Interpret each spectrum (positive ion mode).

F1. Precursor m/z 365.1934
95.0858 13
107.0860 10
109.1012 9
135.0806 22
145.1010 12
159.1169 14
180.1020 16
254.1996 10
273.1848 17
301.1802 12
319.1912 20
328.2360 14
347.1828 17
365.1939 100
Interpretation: Tentative composition C18H30NaO6+. Another ion of the same compound would help confirm this. Retention time: 244 s.
Annotated peaks: 365.1939 C18H30NaO6+ (precursor); 347.1828 C18H28NaO5+ (H2O lost); 273.1848 C18H25O2+ (H5NaO4 lost); 159.1169 C12H15+; 145.1010 C11H13+; 135.0806 C9H11O+; 109.1012 C8H13+; 107.0860 C8H11+; 95.0858 C7H11+

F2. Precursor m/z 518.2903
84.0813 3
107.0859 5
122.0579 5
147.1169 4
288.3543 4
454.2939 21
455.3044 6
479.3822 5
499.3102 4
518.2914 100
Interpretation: Tentative composition C27H45NNaO5S+. A better scan would help confirm this. Retention time: 244 s.
Annotated peaks: 518.2914 C27H45NNaO5S+ (precursor); 454.2939 C26H41NNaO4+ (CH4OS lost); 147.1169 C11H15+; 122.0579 C5H9NNaO+; 107.0859 C8H11+; 84.0813 C5H10N+

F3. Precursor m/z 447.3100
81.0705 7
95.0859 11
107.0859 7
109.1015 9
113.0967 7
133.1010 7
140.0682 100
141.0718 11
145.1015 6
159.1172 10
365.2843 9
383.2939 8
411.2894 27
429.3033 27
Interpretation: The ion is C27H43O5+. Retention time: 245 s.

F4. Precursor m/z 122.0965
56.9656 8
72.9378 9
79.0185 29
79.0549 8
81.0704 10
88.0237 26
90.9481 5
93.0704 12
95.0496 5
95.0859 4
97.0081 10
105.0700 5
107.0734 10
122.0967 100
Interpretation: The ion is C8H12N+. Retention time: 247 s.

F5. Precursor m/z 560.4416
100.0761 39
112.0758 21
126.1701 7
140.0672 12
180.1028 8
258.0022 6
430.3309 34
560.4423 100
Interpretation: C33H58N3O4+; most likely C33H57N3O4 as [M+H]+. No structure assigned. Retention time: 247 s.
Annotated peaks: 560.4423 C33H58N3O4+ (precursor); 430.3309 C27H44NO3+; 180.1028 C10H14NO2+; 112.0758 C6H10NO+; 100.0761 C5H10NO+
Structure candidates for C33H57N3O4 [M+H]+, most likely first: CC(=O)NCCCCNCCCNC(=O)CC=C(C)C1CCC2C3C(O)CC4CC(O)CCC4(C)C3CCC12C (in silico): 0.17; other: 0.83

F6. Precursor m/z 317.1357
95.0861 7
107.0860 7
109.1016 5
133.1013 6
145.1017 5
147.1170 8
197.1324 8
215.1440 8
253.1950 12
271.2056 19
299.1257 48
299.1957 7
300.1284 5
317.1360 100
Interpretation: C16H22NaO5+; most likely C16H22O5 as [M+Na]+. No structure assigned. Retention time: 248 s.
Annotated peaks: 317.1360 C16H22NaO5+ (precursor); 299.1257 C16H20NaO4+ (H2O lost); 215.1440 C15H19O+; 197.1324 C15H17+; 147.1170 C11H15+; 145.1017 C11H13+; 133.1013 C10H13+; 109.1016 C8H13+; 107.0860 C8H11+; 95.0861 C7H11+

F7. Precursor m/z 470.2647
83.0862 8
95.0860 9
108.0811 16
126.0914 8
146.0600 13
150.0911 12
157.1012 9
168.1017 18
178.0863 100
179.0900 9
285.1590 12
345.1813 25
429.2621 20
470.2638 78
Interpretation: Tentative composition C26H36N3O5+. Retention time: 248 s.
Annotated peaks: 470.2638 C26H36N3O5+ (precursor); 429.2621 C24H35N3O4+•; 345.1813 C19H25N2O4+; 178.0863 C10H12NO2+; 168.1017 C9H14NO2+; 157.1012 C12H13+; 150.0911 C9H12NO+; 146.0600 C9H8NO+; 126.0914 C7H12NO+; 108.0811 C7H10N+; 95.0860 C7H11+; 83.0862 C6H11+

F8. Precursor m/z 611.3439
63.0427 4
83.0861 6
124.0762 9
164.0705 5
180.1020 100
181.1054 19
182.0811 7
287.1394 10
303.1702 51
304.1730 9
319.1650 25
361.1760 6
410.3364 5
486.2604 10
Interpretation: C33H47N4O7+; most likely C33H46N4O7 as [M+H]+. No structure assigned. Class: Tetrapyrroles and derivatives. Retention time: 249 s.
Annotated peaks: 486.2604 C26H36N3O6+; 361.1760 C19H25N2O5+; 319.1650 C17H23N2O4+; 303.1702 C17H23N2O3+; 287.1394 C16H19N2O3+; 182.0811 C9H12NO3+; 180.1020 C10H14NO2+; 164.0705 C9H10NO2+; 124.0762 C7H10NO+; 83.0861 C6H11+

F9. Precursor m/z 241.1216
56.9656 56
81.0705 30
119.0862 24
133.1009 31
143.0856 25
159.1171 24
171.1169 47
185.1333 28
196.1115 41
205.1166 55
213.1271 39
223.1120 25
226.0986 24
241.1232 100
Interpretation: Tentative composition C16H17O2+. A better scan would help confirm this. Retention time: 250 s.
Annotated peaks: 241.1232 C16H17O2+ (precursor); 226.0986 C15H14O2+•; 223.1120 C16H15O+ (H2O lost); 213.1271 C15H17O+ (CO lost); 185.1333 C14H17+ (C2O2 lost); 171.1169 C13H15+ (C3H2O2 lost); 159.1171 C12H15+ (C4H2O2 lost); 143.0856 C11H11+ (C5H6O2 lost); 133.1009 C10H13+; 119.0862 C9H11+; 81.0705 C6H9+

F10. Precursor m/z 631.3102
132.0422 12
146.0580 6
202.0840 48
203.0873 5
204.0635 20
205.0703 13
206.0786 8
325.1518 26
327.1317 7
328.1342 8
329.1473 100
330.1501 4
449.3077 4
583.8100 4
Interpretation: Tentative composition C33H44N4NaO7+. Retention time: 250 s.
Annotated peaks: 329.1473 C16H22N2NaO4+; 328.1342 C22H18NO2+; 327.1317 C16H20N2NaO4+; 206.0786 C9H13NNaO3+; 204.0635 C9H11NNaO3+; 202.0840 C10H13NNaO2+; 146.0580 C7H9NNaO+; 132.0422 C6H7NNaO+
Structure candidates for C33H44N4O7 [M+Na]+, most likely first: CCC1=C(C)C(Cc2[nH]c(Cc3[nH]c(CC4NC(=O)C(C)=C4CCO)c(C)c3CCC(=O)O)c(CCC(=O)O)c2C)NC1=O: 0.25; other: 0.75

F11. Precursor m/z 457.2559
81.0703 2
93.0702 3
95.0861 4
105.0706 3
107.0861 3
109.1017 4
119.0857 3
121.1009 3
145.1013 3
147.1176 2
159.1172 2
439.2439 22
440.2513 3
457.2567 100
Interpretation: C25H38NaO6+; most likely C25H38O6 as [M+Na]+. No structure assigned. Class: Prenol lipids. Retention time: 251 s.
Annotated peaks: 457.2567 C25H38NaO6+ (precursor); 159.1172 C12H15+; 147.1176 C11H15+; 145.1013 C11H13+; 121.1009 C9H13+; 119.0857 C9H11+; 109.1017 C8H13+; 107.0861 C8H11+; 105.0706 C8H9+; 95.0861 C7H11+; 93.0702 C7H9+; 81.0703 C6H9+

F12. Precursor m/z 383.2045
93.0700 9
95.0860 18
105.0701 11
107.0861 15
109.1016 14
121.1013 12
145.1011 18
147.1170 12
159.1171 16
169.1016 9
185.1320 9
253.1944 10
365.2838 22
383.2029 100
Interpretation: By mass alone: 169.1016 C13H13+, 159.1171 C12H15+, 147.1170 C11H15+, 145.1011 C11H13+, 121.1013 C9H13+, 109.1016 C8H13+, 107.0861 C8H11+, 105.0701 C8H9+, 95.0860 C7H11+, 93.0700 C7H9+. Retention time: 251 s.

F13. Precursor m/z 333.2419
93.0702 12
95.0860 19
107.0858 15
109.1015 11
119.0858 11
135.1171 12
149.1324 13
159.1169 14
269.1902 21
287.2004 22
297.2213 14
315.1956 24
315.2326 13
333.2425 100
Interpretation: The ion is C21H33O3+. Class: Steroids and steroid derivatives. Retention time: 252 s.
Annotated peaks: 333.2425 C21H33O3+ (precursor); 315.2326 C21H31O2+ (H2O lost); 297.2213 C21H29O+ (2 H2O lost); 287.2004 C19H27O2+ (C2H6O lost); 269.1902 C19H25O+ (C2H8O2 lost); 159.1169 C12H15+; 149.1324 C11H17+; 135.1171 C10H15+; 119.0858 C9H11+; 109.1015 C8H13+; 107.0858 C8H11+; 95.0860 C7H11+; 93.0702 C7H9+
Structure candidates, most likely first: Alfaxalone, CC(=O)C1CCC2C3CCC4CC(O)CCC4(C)C3C(=O)CC12C as [M+H]+: 0.48; 5beta-dihydrodeoxycorticosterone, CC12CCC(=O)CC1CCC1C2CCC2(C)C(C(=O)CO)CCC12 as [M+H]+: 0.10; Tetrahydrocorticosterone, CC12CC(O)C3C(CCC4CC(O)CCC43C)C1CCC2C(=O)CO as [M+H-H2O]+: 0.09; Pregnanetriolone, CC(O)C1(O)CCC2C3CCC4CC(O)CCC4(C)C3C(=O)CC21C as [M+H-H2O]+: 0.08; Tetrahydrodeoxycortisol, CC12CCC(O)CC1CCC1C2CCC2(C)C1CCC2(O)C(=O)CO as [M+H-H2O]+: 0.05; other: 0.20

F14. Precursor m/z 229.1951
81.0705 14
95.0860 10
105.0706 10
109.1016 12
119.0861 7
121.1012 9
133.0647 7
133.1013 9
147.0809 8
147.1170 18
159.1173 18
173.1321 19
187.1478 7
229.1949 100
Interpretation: Precursor loses C3H6 to 187.1478, C4H8 to 173.1321. By mass alone: 159.1173 C12H15+, 147.1170 C11H15+, 133.1013 C10H13+, 121.1012 C9H13+, 119.0861 C9H11+, 109.1016 C8H13+, 105.0706 C8H9+, 95.0860 C7H11+, 81.0705 C6H9+. Retention time: 253 s.

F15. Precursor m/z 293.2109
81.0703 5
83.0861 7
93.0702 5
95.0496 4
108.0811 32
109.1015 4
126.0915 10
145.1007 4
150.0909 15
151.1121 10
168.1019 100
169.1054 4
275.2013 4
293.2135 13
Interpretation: The ion is C18H29O3+. Much of the strong signal is not assigned to this ion. Retention time: 253 s.

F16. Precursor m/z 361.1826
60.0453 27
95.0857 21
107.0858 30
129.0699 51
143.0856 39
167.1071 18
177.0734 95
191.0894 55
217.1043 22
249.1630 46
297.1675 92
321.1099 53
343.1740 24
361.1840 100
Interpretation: Precursor loses CH2O2 + H2O to 297.1675. By mass alone: 167.1071 C10H15O2+, 143.0856 C11H11+, 129.0699 C10H9+, 107.0858 C8H11+, 95.0857 C7H11+. Retention time: 253 s.

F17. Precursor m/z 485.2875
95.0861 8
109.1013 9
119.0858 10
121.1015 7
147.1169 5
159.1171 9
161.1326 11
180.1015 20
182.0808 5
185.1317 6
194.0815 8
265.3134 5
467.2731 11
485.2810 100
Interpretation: By mass alone: 161.1326 C12H17+, 159.1171 C12H15+, 147.1169 C11H15+, 121.1015 C9H13+, 119.0858 C9H11+, 109.1013 C8H13+, 95.0861 C7H11+. Retention time: 256 s.

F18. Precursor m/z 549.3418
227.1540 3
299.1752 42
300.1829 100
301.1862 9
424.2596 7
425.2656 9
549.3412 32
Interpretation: C32H45N4O4+; most likely C32H44N4O4 as [M+H]+. No structure assigned. A better scan would help confirm this. Retention time: 258 s.
Annotated peaks: 549.3412 C32H45N4O4+ (precursor); 424.2596 C25H34N3O3+; 300.1829 C18H24N2O2+•; 299.1752 C18H23N2O2+

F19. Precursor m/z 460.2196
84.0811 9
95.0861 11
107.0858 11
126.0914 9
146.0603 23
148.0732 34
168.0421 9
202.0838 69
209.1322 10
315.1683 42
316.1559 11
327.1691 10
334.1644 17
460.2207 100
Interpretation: Tentative composition C25H31N3NaO4+. Retention time: 258 s.
Annotated peaks: 460.2207 C25H31N3NaO4+ (precursor); 327.1691 C17H24N2NaO3+; 316.1559 C18H22NO4+; 315.1683 C16H24N2NaO3+; 209.1322 C16H17+; 202.0838 C10H13NNaO2+; 168.0421 C9H7NNaO+; 148.0732 C7H11NNaO+; 146.0603 C9H8NO+; 126.0914 C7H12NO+; 107.0858 C8H11+; 95.0861 C7H11+; 84.0811 C5H10N+

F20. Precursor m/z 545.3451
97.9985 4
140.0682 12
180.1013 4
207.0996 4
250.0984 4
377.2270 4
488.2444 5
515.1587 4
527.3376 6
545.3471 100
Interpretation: The ion is C30H50NaO7+. A better scan would help confirm this. Retention time: 259 s.

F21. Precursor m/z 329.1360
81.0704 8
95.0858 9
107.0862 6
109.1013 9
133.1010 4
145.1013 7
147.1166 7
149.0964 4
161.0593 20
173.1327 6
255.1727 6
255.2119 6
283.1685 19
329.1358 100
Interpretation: Tentative composition C17H22NaO5+. Retention time: 261 s.
Annotated peaks: 329.1358 C17H22NaO5+ (precursor); 173.1327 C13H17+; 161.0593 C10H9O2+; 149.0964 C10H13O+; 147.1166 C11H15+; 145.1013 C11H13+; 133.1010 C10H13+; 109.1013 C8H13+; 107.0862 C8H11+; 95.0858 C7H11+; 81.0704 C6H9+

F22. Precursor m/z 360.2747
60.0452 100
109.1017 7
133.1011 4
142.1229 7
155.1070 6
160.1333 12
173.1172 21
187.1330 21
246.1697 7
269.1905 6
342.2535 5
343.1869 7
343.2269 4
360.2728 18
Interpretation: C19H38NO5+; most likely C19H37NO5 as [M+H]+. No structure assigned. Retention time: 262 s.
Annotated peaks: 360.2728 C19H38NO5+ (precursor); 246.1697 C12H24NO4+; 187.1330 C10H19O3+; 173.1172 C9H17O3+; 160.1333 C8H18NO2+; 155.1070 C9H15O2+; 142.1229 C8H16NO+; 133.1011 C10H13+; 109.1017 C8H13+; 60.0452 C2H6NO+

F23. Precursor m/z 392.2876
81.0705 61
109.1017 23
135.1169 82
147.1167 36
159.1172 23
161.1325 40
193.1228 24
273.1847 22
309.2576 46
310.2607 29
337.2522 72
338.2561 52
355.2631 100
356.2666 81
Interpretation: [M+H]+ of C24H38O4; probably 12-Ketolithocholic acid, CC(CCC(=O)O)C1CCC2C3CCC4CC(O)CCC4(C)C3CC(=O)C12C or a near isomer. Class: Steroids and steroid derivatives. The selected precursor is its M+1 isotope peak. Retention time: 262 s.

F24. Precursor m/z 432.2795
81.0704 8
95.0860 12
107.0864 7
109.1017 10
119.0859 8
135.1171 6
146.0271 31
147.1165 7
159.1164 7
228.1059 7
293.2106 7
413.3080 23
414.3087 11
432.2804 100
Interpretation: Tentative composition C24H40NaO5+. The selected precursor is its M+1 isotope peak. Retention time: 263 s.

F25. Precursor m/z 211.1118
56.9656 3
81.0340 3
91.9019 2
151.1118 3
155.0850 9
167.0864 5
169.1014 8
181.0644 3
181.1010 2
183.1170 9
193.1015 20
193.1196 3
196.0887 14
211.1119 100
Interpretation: C15H15O+; most likely C15H14O as [M+H]+. No structure assigned. Retention time: 264 s.
Annotated peaks: 211.1119 C15H15O+ (precursor); 196.0887 C14H12O+•; 193.1015 C15H13+ (H2O lost); 183.1170 C14H15+ (CO lost); 181.1010 C14H13+ (CH2O lost); 181.0644 C13H9O+ (C2H6 lost); 169.1014 C13H13+ (C2H2O lost); 167.0864 C13H11+ (C2H4O lost); 155.0850 C12H11+ (C3H4O lost); 81.0340 C5H5O+

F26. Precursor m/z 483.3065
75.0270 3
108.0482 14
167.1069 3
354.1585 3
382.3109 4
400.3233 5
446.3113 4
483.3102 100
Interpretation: Tentative composition C28H44NaO5+. Another ion of the same compound would help confirm this. Retention time: 264 s.

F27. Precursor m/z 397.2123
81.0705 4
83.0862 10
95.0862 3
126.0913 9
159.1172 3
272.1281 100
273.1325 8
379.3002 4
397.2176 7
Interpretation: The ion is C23H29N2O4+. A better scan would help confirm this. Retention time: 265 s.
Annotated peaks: 272.1281 C16H18NO3+; 126.0913 C7H12NO+; 83.0862 C6H11+; 81.0705 C6H9+

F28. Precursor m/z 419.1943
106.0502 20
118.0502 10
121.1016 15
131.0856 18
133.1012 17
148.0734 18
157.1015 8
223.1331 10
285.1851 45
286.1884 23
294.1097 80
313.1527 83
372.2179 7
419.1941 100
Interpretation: C23H28N2NaO4+; most likely C23H28N2O4 as [M+Na]+. No structure assigned. A better scan would help confirm this. Retention time: 267 s.
Annotated peaks: 419.1941 C23H28N2NaO4+ (precursor); 313.1527 C16H22N2NaO3+; 294.1097 C16H17NNaO3+; 285.1851 C19H25O2+; 223.1331 C13H19O3+; 157.1015 C12H13+; 148.0734 C7H11NNaO+; 133.1012 C10H13+; 131.0856 C10H11+; 121.1016 C9H13+; 118.0502 C4H8NO3+; 106.0502 C3H8NO3+

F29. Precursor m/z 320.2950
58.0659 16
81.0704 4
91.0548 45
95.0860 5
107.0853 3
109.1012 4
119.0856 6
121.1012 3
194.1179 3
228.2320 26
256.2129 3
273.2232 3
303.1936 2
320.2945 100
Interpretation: C21H38NO+; most likely C21H38NO as [M]+. No structure assigned. Retention time: 267 s.
Annotated peaks: 320.2945 C21H38NO+ (precursor); 228.2320 C14H30NO+ (C7H8 lost); 121.1012 C9H13+; 119.0856 C9H11+; 109.1012 C8H13+; 107.0853 C8H11+; 95.0860 C7H11+; 91.0548 C7H7+; 81.0704 C6H9+; 58.0659 C3H8N+
Structure candidates for C21H38NO [M]+, most likely first: benzyl-(12-hydroxydodecyl)-dimethylazanium, C[N+](C)(CCCCCCCCCCCCO)Cc1ccccc1: 0.49; benzyl-(11-hydroxydodecyl)-dimethylazanium, CC(O)CCCCCCCCCC[N+](C)(C)Cc1ccccc1: 0.08; benzyl-(2-hydroxydodecyl)-dimethylazanium, CCCCCCCCCCC(O)C[N+](C)(C)Cc1ccccc1: 0.05; other: 0.38

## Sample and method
Sample origin: Rattus norvegicus
MS platform: Q Exactive
This injection: extract: methanol-water methanol-water (1:1); latitude and longitude as deposited: 42.06 N, 87.67 W; treatment: prebiotic diet (GOS and polydextrose); time: time point 2; method: C18 reverse phase, positive mode, Q Exactive; strain: Sprague Dawley; material: feces
Dataset: ONR Primary - Stool and Plasma
